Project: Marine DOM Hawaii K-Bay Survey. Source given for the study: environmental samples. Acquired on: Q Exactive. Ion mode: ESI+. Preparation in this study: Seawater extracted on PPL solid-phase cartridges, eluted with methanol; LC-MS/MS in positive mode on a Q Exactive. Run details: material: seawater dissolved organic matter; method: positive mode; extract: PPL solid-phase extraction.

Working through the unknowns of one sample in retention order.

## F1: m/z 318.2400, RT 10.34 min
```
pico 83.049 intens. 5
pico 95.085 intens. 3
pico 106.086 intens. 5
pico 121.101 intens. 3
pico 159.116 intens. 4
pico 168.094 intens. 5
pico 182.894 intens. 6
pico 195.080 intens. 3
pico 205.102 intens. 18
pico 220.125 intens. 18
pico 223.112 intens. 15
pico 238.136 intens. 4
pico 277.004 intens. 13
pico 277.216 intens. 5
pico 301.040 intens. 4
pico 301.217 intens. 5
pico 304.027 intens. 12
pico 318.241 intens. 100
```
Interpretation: Best ion formula, uncertain: C20H32NO2+. This scan alone may not settle the call.

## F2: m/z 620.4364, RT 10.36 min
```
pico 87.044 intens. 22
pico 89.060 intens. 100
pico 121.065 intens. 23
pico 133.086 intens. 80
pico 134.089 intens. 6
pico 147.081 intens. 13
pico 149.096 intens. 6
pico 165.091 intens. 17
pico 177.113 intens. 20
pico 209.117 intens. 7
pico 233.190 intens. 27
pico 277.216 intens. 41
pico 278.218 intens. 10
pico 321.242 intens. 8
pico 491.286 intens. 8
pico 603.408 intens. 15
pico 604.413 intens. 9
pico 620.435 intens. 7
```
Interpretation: [M+NH4]+ of C32H58O10; best candidate, uncertain: Igepal CA, CC(C)(C)CC(C)(C)c1ccc(OCCOCCOCCOCCOCCOCCOCCOCCOCCO)cc1. Likely class: Benzene and substituted derivatives. (p = 0.56).
Candidates for C32H58O10 [M+NH4]+, with the chance of each: Igepal CA, CC(C)(C)CC(C)(C)c1ccc(OCCOCCOCCOCCOCCOCCOCCOCCOCCO)cc1 (56%); CCCCCCCCc1ccc(OCCOCCOCCOCCOCCOCCOCCOCCOCCO)cc1 (13%); not listed (31%)
Peak formulas, by exact mass: 87.044 = C4H7O2+; 89.060 = C4H9O2+; 121.065 = C8H9O+; 133.086 = C6H13O3+; 147.081 = C10H11O+; 149.096 = C10H13O+; 165.091 = C10H13O2+; 177.113 = C8H17O4+; 209.117 = C12H17O3+; 233.190 = C16H25O+; 277.216 = C18H29O2+; 321.242 = C20H33O3+; 491.286 = C24H43O10+; 603.408 = C32H59O10+; 620.435 = C32H62NO10+ (precursor)

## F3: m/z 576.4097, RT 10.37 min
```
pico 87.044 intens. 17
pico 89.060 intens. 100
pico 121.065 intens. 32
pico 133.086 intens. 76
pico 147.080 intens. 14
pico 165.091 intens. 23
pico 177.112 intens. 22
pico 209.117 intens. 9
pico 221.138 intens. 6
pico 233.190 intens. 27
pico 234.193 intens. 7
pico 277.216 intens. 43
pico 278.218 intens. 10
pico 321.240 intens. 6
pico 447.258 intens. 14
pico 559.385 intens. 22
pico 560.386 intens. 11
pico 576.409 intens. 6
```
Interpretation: [M+NH4]+ of C30H54O9; best candidate, uncertain: Anapoe-X-114, CC(C)(C)CC(C)(C)c1ccc(OCCOCCOCCOCCOCCOCCOCCOCCO)cc1. (p = 0.52).
Candidates for C30H54O9 [M+NH4]+, with the chance of each: Anapoe-X-114, CC(C)(C)CC(C)(C)c1ccc(OCCOCCOCCOCCOCCOCCOCCOCCO)cc1 (52%); CCCCCCCCc1ccc(OCCOCCOCCOCCOCCOCCOCCOCCO)cc1 (11%); not listed (37%)
Peak formulas, by exact mass: 87.044 = C4H7O2+; 89.060 = C4H9O2+; 121.065 = C8H9O+; 133.086 = C6H13O3+; 147.080 = C10H11O+; 165.091 = C10H13O2+; 177.112 = C8H17O4+; 209.117 = C12H17O3+; 221.138 = C10H21O5+; 233.190 = C16H25O+; 277.216 = C18H29O2+; 447.258 = C22H39O9+; 559.385 = C30H55O9+; 576.409 = C30H58NO9+ (precursor)

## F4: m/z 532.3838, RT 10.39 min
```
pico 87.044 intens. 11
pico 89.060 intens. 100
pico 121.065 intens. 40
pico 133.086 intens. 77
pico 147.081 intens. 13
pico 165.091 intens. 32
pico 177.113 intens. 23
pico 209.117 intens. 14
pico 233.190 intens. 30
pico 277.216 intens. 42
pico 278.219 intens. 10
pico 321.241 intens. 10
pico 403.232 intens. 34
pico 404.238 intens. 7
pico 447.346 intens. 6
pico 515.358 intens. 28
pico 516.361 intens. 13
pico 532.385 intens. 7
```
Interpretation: [M+NH4]+ of C28H50O8, probably CC(C)(C)CC(C)(C)c1ccc(OCCOCCOCCOCCOCCOCCOCCO)cc1. Likely class: Benzene and substituted derivatives. (p = 0.77).
Candidates for C28H50O8 [M+NH4]+, with the chance of each: CC(C)(C)CC(C)(C)c1ccc(OCCOCCOCCOCCOCCOCCOCCO)cc1 (77%); not listed (23%)
Peak formulas, by exact mass: 87.044 = C4H7O2+; 121.065 = C8H9O+; 147.081 = C10H11O+; 165.091 = C10H13O2+; 209.117 = C12H17O3+; 233.190 = C16H25O+ from *CCOc1ccc(C(C)(C)CC(C)(C)C)cc1; 277.216 = C18H29O2+ from *CCOCCOc1ccc(C(C)(C)CC(C)(C)C)cc1; 403.232 = C20H35O8+ from *c1ccc(OCCOCCOCCOCCOCCOCCOCCO)cc1; 515.358 = C28H51O8+; 532.385 = C28H54NO8+ (precursor)

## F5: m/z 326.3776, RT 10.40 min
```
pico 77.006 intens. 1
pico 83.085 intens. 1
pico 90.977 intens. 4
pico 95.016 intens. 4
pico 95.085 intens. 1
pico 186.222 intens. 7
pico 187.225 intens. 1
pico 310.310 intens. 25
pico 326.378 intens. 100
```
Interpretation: Best ion formula, uncertain: C22H48N+. The call may need more than this one scan.

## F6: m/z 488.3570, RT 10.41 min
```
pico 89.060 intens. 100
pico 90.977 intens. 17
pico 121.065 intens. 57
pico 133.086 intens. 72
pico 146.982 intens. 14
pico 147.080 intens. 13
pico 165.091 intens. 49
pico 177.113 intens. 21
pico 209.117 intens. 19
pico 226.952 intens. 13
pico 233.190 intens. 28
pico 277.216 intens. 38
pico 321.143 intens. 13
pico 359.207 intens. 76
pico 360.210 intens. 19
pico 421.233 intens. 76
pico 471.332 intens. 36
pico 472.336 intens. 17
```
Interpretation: [M+NH4]+ of C26H46O7, probably CC(C)(C)CC(C)(C)c1ccc(OCCOCCOCCOCCOCCOCCO)cc1. Likely class: Benzene and substituted derivatives. (p = 0.71).
Candidates for C26H46O7 [M+NH4]+, with the chance of each: CC(C)(C)CC(C)(C)c1ccc(OCCOCCOCCOCCOCCOCCO)cc1 (71%); not listed (29%)
Peak formulas, by exact mass: 121.065 = C8H9O+; 147.080 = C10H11O+; 165.091 = C10H13O2+; 209.117 = C12H17O3+; 233.190 = C16H25O+ from *CCOc1ccc(C(C)(C)CC(C)(C)C)cc1; 359.207 = C18H31O7+ from *c1ccc(OCCOCCOCCOCCOCCOCCO)cc1; 471.332 = C26H47O7+

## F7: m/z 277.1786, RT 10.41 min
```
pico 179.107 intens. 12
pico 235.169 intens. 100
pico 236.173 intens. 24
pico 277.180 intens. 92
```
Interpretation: C17H25O3+; most likely C17H24O3 as [M+H]+. No structure assigned. (p = 0.73).
Candidates for C17H24O3 [M+H]+, with the chance of each: (3,6-ditert-butyl-2-formylphenyl) acetate, CC(=O)Oc1c(C(C)(C)C)ccc(C(C)(C)C)c1C=O (9%); (2,6-ditert-butyl-4-formylphenyl) acetate, CC(=O)Oc1c(C(C)(C)C)cc(C=O)cc1C(C)(C)C (4%); CC(=O)OC=C1C=C(C(C)(C)C)C(=O)C(C(C)(C)C)=C1 (3%); not listed (84%)
Peak formulas, by exact mass: 179.107 = C11H15O2+; 235.169 = C15H23O2+; 277.180 = C17H25O3+ (precursor)

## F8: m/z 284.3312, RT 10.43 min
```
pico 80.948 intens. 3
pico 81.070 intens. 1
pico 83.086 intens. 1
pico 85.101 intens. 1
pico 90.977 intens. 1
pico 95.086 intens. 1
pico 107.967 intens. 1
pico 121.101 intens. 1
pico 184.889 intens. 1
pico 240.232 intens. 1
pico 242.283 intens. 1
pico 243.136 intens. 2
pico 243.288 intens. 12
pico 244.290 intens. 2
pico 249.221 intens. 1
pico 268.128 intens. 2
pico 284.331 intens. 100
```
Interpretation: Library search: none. Formula: undetermined. Losses from the precursor: C3H6 to 242.283. Low-mass fragments fit 85.101 C6H13+.
